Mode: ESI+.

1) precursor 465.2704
- 84.0416/6
- 86.0963/6 C5H12N+
- 110.0706/11 C5H8N3+
- 120.0807/29 C8H10N+
- 129.1044/9
- 136.0750/100 C8H10NO+
- 137.0786/10
- 155.0803/21
- 156.0787/37
- 183.1470/10
- 193.0964/13 C10H13N2O2+
- 217.1330/21 C13H17N2O+
- 240.1700/6 C12H22N3O2+
- 252.1306/10
- 295.1591/10
- 337.2235/16 C17H29N4O3+ (loss of C6H8O3)
- 365.2165/7 C18H29N4O4+ (loss of C5H8O2)
- 366.2150/7
- 423.2343/13 C21H33N3O6+•
-> Ion formula probably C23H37N4O6+. This scan alone may not settle the call. tR 3.4 min.

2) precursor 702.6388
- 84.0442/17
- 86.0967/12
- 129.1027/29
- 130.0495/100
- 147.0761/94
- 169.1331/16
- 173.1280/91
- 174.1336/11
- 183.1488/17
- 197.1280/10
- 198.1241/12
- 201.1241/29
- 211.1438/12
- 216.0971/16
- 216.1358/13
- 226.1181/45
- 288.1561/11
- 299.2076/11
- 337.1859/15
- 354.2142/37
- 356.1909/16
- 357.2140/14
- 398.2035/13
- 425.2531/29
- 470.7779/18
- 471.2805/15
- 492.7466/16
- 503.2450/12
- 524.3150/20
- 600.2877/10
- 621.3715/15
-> Fragments with one fitting formula: 147.0761 C5H11N2O3+, 130.0495 C5H8NO3+, 129.1027 C6H13N2O+, 86.0967 C5H12N+, 84.0442 C4H6NO+. Commonly read as 84.0442 (glutamate or glutamine fragment), though other structures fit. No formula scored well. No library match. tR 3.5 min.

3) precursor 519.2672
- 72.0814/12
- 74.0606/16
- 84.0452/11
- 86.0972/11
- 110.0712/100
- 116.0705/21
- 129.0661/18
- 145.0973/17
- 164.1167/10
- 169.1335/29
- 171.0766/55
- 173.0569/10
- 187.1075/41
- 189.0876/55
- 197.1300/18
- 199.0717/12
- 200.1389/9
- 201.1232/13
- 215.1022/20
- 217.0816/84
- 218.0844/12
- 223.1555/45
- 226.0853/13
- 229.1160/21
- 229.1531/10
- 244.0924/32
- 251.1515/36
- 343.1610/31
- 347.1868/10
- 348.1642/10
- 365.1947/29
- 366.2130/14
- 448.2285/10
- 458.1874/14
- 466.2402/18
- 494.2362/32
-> Fragments with one fitting formula: 171.0766 C7H11N2O3+, 169.1335 C9H17N2O+, 145.0973 C6H13N2O2+, 129.0661 C5H9N2O2+, 116.0705 C5H10NO2+, 110.0712 C5H8N3+, 74.0606 C3H8NO+, 72.0814 C4H10N+. Commonly read as 110.0712 (histidine immonium), though other structures fit. No formula scored well. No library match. tR 3.4 min.

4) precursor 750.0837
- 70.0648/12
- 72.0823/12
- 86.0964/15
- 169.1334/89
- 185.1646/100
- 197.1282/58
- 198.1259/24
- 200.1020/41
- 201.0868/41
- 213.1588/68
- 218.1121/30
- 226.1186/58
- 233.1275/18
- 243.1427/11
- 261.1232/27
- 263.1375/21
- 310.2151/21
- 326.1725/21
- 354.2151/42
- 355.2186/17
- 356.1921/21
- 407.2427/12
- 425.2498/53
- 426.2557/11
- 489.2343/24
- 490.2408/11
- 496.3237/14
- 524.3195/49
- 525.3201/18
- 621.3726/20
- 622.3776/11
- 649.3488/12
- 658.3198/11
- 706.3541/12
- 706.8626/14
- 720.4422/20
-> Fragments with one fitting formula: 169.1334 C9H17N2O+, 86.0964 C5H12N+, 70.0648 C4H8N+. No formula scored well. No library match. tR 3.6 min.

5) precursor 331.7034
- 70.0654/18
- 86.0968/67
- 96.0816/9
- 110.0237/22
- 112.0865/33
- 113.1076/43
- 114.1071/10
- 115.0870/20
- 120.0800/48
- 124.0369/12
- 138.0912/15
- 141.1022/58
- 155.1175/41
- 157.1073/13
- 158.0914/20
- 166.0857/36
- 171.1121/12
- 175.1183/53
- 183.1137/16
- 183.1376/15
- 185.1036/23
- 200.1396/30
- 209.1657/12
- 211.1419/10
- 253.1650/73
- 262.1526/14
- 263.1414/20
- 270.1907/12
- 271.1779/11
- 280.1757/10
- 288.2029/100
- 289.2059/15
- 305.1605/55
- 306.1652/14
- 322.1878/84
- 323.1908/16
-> Fragments with one fitting formula: 120.0800 C8H10N+, 115.0870 C5H11N2O+, 113.1076 C6H13N2+, 112.0865 C5H10N3+, 110.0237 C5H4NO2+, 86.0968 C5H12N+, 70.0654 C4H8N+. Commonly read as 120.0800 (phenylalanine immonium), 86.0968 (leucine or isoleucine immonium), 70.0654 (proline immonium), though other structures fit. No formula scored well. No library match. tR 3.5 min.

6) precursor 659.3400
- 116.0691/9
- 120.0810/36 C8H10N+
- 136.0776/16
- 141.1022/20 C7H13N2O+
- 159.0906/13 C10H11N2+
- 169.0959/65 C6H11N5O+•
- 199.1073/19 C9H15N2O3+
- 200.1365/10
- 207.1127/18 C11H15N2O2+
- 215.1385/10 C10H19N2O3+
- 217.1304/12
- 226.1186/10 C10H16N3O3+
- 227.1044/22 C11H11N6+
- 228.1041/10
- 228.1329/11 C8H16N6O2+•
- 229.1178/11 C10H17N2O4+
- 235.1080/15 C12H15N2O3+
- 240.1720/19
- 247.1382/10
- 249.1245/15
- 268.1640/36 C11H20N6O2+•
- 277.1184/10
- 316.1633/10
- 344.1833/100
- 345.1863/15
- 346.2166/9 C24H28NO+
- 356.1591/11 C19H22N3O4+
- 374.1676/10 C14H24N5O7+
- 383.2265/15 C17H35O9+
- 397.2049/11 C13H29N6O8+
- 427.1974/9
- 445.2132/12
- 491.2471/12 C19H35N6O9+ (loss of C13H12)
- 515.3286/12
- 544.2724/15
- 659.3423/32 C32H47N6O9+ precursor
-> Ion formula probably C32H47N6O9+. tR 3.5 min.
Structure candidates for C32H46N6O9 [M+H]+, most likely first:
- CC(NC(=O)C1CCCN1)C(=O)NC(Cc1ccccc1)C(=O)N1CCCC1C(=O)NC(CCCCNC(=O)CCC(=O)O)C(=O)O (in silico): 0.12
- CC(NC(=O)C(N)C(C)C)C(=O)N1CCCC1C(=O)NC(Cc1ccccc1)C(=O)N1CCCC1C(=O)NC(CCC(=O)O)C(=O)O: 0.05
- none of these: 0.83

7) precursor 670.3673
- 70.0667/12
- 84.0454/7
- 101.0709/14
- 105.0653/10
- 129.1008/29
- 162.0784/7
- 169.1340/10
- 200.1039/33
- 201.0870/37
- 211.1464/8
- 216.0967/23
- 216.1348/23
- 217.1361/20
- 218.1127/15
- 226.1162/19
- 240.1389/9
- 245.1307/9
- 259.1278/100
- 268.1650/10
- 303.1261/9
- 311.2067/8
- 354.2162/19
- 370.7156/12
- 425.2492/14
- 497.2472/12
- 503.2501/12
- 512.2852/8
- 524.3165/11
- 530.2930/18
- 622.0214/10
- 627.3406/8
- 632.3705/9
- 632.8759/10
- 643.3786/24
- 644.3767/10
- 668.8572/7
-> Fragments with one fitting formula: 169.1340 C9H17N2O+, 105.0653 C3H9N2O2+, 101.0709 C4H9N2O+. No formula scored well. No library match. tR 3.5 min.

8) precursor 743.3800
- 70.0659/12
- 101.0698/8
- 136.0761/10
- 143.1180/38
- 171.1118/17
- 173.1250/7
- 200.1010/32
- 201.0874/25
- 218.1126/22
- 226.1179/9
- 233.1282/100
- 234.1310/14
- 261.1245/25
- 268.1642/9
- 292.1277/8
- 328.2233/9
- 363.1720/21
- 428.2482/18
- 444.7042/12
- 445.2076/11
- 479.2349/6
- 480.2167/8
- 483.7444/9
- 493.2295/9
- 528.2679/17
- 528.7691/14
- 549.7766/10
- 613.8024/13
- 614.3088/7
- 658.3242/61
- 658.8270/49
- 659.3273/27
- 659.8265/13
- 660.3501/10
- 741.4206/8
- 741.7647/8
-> Fragments with one fitting formula: 143.1180 C7H15N2O+, 136.0761 C8H10NO+. No formula scored well. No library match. tR 3.3 min.

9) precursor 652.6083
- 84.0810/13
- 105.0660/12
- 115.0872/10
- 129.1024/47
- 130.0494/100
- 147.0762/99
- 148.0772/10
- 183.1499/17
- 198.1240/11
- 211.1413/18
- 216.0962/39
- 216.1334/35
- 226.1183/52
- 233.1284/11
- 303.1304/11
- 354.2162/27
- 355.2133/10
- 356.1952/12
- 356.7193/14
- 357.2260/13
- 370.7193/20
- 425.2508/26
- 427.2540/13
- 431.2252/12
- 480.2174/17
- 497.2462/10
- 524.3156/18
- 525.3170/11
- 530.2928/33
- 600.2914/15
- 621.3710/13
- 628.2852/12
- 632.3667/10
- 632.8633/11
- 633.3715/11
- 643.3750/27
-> Fragments with one fitting formula: 147.0762 C5H11N2O3+, 130.0494 C5H8NO3+, 129.1024 C6H13N2O+, 115.0872 C5H11N2O+, 105.0660 C3H9N2O2+, 84.0810 C5H10N+. No formula scored well. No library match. tR 3.4 min.

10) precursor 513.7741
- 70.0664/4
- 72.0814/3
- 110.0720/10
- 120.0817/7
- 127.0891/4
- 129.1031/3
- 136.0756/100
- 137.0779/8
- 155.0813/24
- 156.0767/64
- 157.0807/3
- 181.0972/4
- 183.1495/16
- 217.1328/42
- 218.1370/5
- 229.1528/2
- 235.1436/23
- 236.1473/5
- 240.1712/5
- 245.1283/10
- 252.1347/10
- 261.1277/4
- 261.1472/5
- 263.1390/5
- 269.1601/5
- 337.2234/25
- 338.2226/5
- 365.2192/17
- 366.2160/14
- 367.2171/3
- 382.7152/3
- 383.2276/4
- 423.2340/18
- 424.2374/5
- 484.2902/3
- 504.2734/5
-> Fragments with one fitting formula: 156.0767 C6H10N3O2+, 155.0813 C7H11N2O2+, 136.0756 C8H10NO+. Commonly read as 136.0756 (tyrosine immonium), though other structures fit. No formula scored well. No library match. tR 3.6 min.

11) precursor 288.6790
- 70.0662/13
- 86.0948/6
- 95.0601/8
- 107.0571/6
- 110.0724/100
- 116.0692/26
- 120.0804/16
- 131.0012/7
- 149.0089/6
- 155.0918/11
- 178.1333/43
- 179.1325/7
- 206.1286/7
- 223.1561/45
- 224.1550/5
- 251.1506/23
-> No formula scored well. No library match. tR 3.3 min.

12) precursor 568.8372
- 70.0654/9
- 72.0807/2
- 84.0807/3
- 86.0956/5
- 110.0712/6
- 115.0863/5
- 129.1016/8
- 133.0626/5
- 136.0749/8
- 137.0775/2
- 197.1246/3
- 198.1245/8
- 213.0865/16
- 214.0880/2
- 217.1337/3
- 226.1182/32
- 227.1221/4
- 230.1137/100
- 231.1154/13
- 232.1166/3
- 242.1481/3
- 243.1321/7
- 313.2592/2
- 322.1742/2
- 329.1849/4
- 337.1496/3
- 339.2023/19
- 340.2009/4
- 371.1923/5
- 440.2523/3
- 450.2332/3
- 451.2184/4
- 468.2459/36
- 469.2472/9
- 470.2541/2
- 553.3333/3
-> Fragments with one fitting formula: 110.0712 C5H8N3+, 70.0654 C4H8N+. No formula scored well. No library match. tR 3.5 min.

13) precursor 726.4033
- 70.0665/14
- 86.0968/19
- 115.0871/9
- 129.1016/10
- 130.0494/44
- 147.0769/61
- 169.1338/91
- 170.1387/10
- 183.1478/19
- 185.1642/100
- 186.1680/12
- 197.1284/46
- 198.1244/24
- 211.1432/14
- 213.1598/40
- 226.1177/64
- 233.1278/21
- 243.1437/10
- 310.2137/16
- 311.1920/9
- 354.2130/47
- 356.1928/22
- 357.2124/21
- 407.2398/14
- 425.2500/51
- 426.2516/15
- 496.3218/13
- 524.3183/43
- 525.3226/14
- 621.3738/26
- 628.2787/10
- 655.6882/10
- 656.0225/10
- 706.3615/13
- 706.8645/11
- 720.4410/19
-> Fragments with one fitting formula: 169.1338 C9H17N2O+, 130.0494 C5H8NO3+, 115.0871 C5H11N2O+, 86.0968 C5H12N+. Commonly read as 86.0968 (leucine or isoleucine immonium), though other structures fit. No formula scored well. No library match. tR 3.5 min.

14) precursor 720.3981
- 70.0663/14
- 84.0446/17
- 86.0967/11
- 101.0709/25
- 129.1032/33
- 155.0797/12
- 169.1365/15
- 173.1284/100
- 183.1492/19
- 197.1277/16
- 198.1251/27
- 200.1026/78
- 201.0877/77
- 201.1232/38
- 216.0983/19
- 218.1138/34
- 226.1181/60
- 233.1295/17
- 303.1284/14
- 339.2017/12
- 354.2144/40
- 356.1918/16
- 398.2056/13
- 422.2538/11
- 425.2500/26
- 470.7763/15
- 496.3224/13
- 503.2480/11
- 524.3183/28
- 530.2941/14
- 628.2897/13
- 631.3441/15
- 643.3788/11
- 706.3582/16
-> Fragments with one fitting formula: 173.1284 C8H17N2O2+, 101.0709 C4H9N2O+, 86.0967 C5H12N+, 84.0446 C4H6NO+. Commonly read as 84.0446 (glutamate or glutamine fragment), though other structures fit. No formula scored well. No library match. tR 3.6 min.

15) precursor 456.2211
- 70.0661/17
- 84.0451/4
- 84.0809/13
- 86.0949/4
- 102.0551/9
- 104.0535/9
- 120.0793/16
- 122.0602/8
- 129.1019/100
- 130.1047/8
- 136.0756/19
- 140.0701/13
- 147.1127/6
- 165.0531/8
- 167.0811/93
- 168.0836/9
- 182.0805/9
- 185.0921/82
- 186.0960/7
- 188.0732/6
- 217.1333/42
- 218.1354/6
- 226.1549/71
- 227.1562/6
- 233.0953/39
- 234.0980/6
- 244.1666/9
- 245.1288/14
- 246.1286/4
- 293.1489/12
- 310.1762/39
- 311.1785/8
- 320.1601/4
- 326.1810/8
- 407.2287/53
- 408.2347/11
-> Fragments with one fitting formula: 147.1127 C6H15N2O2+, 136.0756 C8H10NO+, 122.0602 C7H8NO+, 102.0551 C4H8NO2+, 84.0809 C5H10N+. Commonly read as 136.0756 (tyrosine immonium), though other structures fit. No formula scored well. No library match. tR 3.4 min.

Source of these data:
Source: Mus musculus
MS platform: impact
Preparation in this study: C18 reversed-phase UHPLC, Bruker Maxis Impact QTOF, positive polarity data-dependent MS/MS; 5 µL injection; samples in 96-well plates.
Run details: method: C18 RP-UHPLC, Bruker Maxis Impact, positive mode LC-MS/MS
